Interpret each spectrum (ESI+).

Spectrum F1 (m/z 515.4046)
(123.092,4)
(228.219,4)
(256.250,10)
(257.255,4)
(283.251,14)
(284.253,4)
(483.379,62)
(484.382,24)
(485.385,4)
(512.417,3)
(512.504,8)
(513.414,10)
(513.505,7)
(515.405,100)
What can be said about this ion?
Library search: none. Formula: undetermined. Neutral losses: CH4O to 483.379. By mass alone: 123.092 C7H11N2+. RT = 469 s

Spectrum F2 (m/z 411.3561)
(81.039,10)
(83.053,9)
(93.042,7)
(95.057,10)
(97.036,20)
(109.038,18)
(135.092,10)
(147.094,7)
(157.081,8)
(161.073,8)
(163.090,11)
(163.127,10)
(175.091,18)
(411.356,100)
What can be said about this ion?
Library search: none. Formula: undetermined. By mass alone: 135.092 C8H11N2+. RT = 472 s

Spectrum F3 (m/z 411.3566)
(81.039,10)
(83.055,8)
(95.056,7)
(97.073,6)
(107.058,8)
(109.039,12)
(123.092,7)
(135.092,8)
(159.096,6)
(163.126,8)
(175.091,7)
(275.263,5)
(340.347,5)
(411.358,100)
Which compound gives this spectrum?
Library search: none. Formula: undetermined. By mass alone: 123.092 C7H11N2+. RT = 475 s

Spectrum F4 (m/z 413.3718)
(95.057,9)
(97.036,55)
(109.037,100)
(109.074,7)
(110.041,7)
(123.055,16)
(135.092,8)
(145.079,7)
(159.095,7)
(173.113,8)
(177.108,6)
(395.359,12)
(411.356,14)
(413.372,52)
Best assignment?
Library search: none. Formula: undetermined. By mass alone: 123.055 C6H7N2O+. RT = 479 s

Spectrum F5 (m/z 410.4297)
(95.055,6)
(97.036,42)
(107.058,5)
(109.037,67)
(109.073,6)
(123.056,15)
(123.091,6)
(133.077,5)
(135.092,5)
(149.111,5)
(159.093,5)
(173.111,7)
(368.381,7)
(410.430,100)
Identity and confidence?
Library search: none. Formula: undetermined. Neutral losses: C3H6 to 368.381. By mass alone: 135.092 C8H11N2+. RT = 488 s

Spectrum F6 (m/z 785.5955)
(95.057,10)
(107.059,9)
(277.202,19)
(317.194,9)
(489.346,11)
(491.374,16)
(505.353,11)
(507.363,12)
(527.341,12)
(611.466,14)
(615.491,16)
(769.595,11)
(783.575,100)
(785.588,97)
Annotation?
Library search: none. Formula: undetermined. RT = 488 s

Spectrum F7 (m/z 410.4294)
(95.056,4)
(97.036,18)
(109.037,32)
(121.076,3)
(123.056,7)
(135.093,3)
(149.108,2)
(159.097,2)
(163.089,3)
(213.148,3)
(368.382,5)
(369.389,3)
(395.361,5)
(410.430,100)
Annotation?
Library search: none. Formula: undetermined. Neutral losses: C3H6 to 368.382. By mass alone: 123.056 C6H7N2O+, 121.076 C7H9N2+. RT = 489 s

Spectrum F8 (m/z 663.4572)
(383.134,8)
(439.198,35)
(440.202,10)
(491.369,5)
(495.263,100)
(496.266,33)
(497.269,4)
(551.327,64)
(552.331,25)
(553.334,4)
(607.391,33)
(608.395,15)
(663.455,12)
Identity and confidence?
Best ion formula, uncertain: C42H64O4P+. This scan alone may not settle the call. RT = 498 s

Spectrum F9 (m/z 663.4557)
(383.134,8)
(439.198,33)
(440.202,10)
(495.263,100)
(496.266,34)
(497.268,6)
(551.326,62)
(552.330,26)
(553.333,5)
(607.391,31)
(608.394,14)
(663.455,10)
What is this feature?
Ion formula C42H64O4P+; adduct and structure open. This scan alone may not settle the call. RT = 499 s

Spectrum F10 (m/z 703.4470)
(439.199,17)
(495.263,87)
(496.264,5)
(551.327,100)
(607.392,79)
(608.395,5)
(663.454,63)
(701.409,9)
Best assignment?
Best ion formula, uncertain: C42H65NaO5P+. RT = 506 s

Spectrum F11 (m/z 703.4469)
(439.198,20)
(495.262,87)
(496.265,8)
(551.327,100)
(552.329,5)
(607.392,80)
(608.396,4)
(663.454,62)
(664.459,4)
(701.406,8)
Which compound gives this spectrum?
Best ion formula, uncertain: C42H65NaO5P+. RT = 507 s

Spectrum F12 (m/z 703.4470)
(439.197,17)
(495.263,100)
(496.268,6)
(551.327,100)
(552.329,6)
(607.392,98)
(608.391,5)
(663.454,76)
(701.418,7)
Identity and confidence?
Best ion formula, uncertain: C42H65NaO5P+. RT = 509 s

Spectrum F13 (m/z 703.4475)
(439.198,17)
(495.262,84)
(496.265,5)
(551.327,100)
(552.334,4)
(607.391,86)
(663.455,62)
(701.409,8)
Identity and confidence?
Best ion formula, uncertain: C42H65NaO5P+. RT = 510 s

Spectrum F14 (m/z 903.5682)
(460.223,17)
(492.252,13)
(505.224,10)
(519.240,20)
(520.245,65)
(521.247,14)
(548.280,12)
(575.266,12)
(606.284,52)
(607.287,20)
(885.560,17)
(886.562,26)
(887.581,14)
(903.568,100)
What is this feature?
Best ion formula, uncertain: C55H75N4O7+. The call may need more than this one scan. RT = 523 s

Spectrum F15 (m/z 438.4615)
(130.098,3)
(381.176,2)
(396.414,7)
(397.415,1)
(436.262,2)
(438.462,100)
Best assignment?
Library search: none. Formula: undetermined. Neutral losses: C3H6 to 396.414. By mass alone: 130.098 C5H12N3O+. RT = 530 s

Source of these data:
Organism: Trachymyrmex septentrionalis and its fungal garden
MS platform: impact HD
Extract: dichloromethane:methanol 2:1
Material: fungus garden
Chamber: top
Latitude and longitude as deposited: 39.71 N, 74.56 W
Study: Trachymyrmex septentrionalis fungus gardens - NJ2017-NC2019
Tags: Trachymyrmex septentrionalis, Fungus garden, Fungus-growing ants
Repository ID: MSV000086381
